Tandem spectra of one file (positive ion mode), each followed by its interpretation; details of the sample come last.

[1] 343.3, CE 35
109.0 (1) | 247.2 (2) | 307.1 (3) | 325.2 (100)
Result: Best ion formula, uncertain: C20H39O2S+. The call may need more than this one scan. It comes off at 80.2 min.

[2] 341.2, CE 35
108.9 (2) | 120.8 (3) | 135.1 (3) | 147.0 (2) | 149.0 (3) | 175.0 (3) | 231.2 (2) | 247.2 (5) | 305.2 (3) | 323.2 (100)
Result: Best ion formula, uncertain: C23H33O2+. The call may need more than this one scan. It comes off at 80.2 min.

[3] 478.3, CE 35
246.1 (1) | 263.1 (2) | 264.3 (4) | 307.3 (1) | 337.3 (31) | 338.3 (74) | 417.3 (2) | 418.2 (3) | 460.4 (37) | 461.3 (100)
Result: Best ion formula, uncertain: C23H45NO7P+. The call may need more than this one scan. It comes off at 80.2 min.

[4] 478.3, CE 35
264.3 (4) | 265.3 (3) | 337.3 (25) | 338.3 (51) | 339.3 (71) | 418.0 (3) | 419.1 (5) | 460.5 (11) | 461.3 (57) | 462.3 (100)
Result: Best ion formula, uncertain: C23H45NO7P+. The call may need more than this one scan. (p = 0.73). It comes off at 80.2 min.
Chance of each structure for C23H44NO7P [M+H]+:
  GP-NAE 18:2, CCCCCC=CCC=CCCCCCCCC(=O)NCCOP(=O)(O)OCC(O)CO 0.39
  other 0.61

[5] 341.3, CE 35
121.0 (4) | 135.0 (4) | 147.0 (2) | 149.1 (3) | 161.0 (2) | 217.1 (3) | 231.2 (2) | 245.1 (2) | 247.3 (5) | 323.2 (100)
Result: Best ion formula, uncertain: C23H33O2+. The call may need more than this one scan. (p = 0.80). It comes off at 80.3 min.

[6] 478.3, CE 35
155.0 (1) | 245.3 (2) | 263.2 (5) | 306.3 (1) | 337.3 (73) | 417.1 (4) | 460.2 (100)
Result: Best ion formula, uncertain: C23H45NO7P+. The call may need more than this one scan. It comes off at 80.4 min.

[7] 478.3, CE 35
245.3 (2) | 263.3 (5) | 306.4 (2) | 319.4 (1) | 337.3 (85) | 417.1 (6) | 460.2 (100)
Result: Best ion formula, uncertain: C23H45NO7P+. The call may need more than this one scan. It comes off at 80.5 min.

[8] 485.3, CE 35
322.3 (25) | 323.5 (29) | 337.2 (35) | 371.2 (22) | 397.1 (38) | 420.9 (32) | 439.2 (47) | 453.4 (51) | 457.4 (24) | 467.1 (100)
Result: Best ion formula, uncertain: C22H46O9P+. The call may need more than this one scan. It comes off at 80.5 min.

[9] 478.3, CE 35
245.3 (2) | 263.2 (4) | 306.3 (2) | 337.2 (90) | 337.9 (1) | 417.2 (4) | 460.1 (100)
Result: Best ion formula, uncertain: C23H45NO7P+. The call may need more than this one scan. It comes off at 80.5 min.

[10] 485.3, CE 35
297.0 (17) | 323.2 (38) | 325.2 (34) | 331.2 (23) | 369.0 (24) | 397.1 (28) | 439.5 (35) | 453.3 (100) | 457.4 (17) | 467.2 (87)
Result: Best ion formula, uncertain: C27H42NaO6+. The call may need more than this one scan. It comes off at 80.5 min.

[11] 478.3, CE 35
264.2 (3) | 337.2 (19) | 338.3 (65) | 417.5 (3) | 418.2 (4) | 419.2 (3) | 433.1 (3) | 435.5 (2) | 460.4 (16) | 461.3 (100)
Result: Best ion formula, uncertain: C23H45NO7P+. The call may need more than this one scan. It comes off at 80.7 min.

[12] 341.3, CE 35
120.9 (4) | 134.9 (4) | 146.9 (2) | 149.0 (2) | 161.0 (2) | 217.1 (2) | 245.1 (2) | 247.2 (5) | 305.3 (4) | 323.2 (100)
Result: Best ion formula, uncertain: C23H33O2+. The call may need more than this one scan. It comes off at 80.7 min.

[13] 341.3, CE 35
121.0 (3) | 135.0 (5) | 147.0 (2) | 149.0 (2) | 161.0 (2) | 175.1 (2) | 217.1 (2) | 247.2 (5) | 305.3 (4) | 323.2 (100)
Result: Best ion formula, uncertain: C23H33O2+. The call may need more than this one scan. (p = 0.80). It comes off at 80.9 min.

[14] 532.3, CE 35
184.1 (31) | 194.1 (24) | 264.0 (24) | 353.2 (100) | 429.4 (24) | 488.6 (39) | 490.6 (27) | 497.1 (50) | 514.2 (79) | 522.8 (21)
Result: Best ion formula, uncertain: C27H50NO9+. The call may need more than this one scan. It comes off at 80.9 min.

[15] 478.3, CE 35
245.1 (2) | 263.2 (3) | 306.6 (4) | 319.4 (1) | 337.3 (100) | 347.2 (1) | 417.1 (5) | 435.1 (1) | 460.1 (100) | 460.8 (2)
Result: Best ion formula, uncertain: C23H45NO7P+. The call may need more than this one scan. It comes off at 81.0 min.

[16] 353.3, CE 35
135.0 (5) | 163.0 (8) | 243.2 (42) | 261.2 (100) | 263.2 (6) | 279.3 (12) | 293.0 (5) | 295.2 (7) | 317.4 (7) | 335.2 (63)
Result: Best ion formula, uncertain: C21H37O4+. The call may need more than this one scan. It comes off at 81.0 min.

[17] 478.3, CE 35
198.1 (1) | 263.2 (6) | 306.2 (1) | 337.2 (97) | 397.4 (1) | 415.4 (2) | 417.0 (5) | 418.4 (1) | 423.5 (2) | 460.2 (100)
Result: Best ion formula, uncertain: C23H45NO7P+. The call may need more than this one scan. It comes off at 81.1 min.

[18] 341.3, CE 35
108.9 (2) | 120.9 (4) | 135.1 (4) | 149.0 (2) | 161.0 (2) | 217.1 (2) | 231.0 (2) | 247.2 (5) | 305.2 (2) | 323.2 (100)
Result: Best ion formula, uncertain: C23H33O2+. The call may need more than this one scan. It comes off at 81.2 min.

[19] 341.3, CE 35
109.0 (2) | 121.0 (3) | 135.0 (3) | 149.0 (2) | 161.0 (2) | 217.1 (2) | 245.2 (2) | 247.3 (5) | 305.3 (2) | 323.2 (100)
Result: Best ion formula, uncertain: C23H33O2+. The call may need more than this one scan. It comes off at 81.4 min.

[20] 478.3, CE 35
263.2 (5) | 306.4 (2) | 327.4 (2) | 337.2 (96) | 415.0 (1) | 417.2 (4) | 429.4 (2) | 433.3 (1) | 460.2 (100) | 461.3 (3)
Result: Best ion formula, uncertain: C23H45NO7P+. The call may need more than this one scan. It comes off at 81.5 min.

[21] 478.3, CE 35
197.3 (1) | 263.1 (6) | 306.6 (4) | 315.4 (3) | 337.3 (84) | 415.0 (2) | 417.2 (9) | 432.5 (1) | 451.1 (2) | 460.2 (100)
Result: Best ion formula, uncertain: C23H45NO7P+. The call may need more than this one scan. It comes off at 81.6 min.

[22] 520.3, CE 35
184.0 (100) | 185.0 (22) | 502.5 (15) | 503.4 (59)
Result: Best ion formula, uncertain: C26H51NO7P+. The call may need more than this one scan. It comes off at 81.7 min.

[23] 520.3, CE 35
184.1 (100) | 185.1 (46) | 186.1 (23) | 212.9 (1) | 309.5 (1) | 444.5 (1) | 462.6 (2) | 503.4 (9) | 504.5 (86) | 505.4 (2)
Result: Best ion formula, uncertain: C26H51NO7P+. The call may need more than this one scan. It comes off at 81.7 min.

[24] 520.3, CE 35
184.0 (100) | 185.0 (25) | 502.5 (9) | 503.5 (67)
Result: Best ion formula, uncertain: C26H51NO7P+. The call may need more than this one scan. It comes off at 81.7 min.

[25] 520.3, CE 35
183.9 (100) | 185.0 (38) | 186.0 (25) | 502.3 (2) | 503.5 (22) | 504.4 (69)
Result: Best ion formula, uncertain: C26H51NO7P+. The call may need more than this one scan. It comes off at 81.7 min.

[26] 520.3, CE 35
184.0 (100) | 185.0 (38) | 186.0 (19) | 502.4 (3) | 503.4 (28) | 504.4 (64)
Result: Best ion formula, uncertain: C26H51NO7P+. The call may need more than this one scan. It comes off at 81.8 min.

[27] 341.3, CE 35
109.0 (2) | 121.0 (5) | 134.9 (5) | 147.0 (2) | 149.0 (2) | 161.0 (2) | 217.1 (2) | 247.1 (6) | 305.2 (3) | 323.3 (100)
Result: Best ion formula, uncertain: C23H33O2+. The call may need more than this one scan. It comes off at 81.8 min.

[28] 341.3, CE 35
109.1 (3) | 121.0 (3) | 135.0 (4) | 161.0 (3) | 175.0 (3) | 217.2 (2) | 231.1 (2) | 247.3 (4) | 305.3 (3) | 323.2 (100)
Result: Best ion formula, uncertain: C23H33O2+. The call may need more than this one scan. It comes off at 82.1 min.

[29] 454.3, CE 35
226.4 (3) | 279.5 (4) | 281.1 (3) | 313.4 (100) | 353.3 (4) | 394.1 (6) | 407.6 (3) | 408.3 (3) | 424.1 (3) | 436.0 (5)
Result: Best ion formula, uncertain: C21H45NO7P+. The call may need more than this one scan. It comes off at 82.1 min.

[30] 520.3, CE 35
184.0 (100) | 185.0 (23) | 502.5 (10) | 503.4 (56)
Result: Best ion formula, uncertain: C26H51NO7P+. The call may need more than this one scan. It comes off at 82.2 min.

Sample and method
The study covers: Daucus carota, Capsicum annuum, Malus pumila, Brassica oleracea var. italica
Acquired on: LTQ-FT (Thermo Fisher Scientific)
This injection: organism: Daucus carota; tissue: root; isolate: KDRI2022_SE62_KP003
Title: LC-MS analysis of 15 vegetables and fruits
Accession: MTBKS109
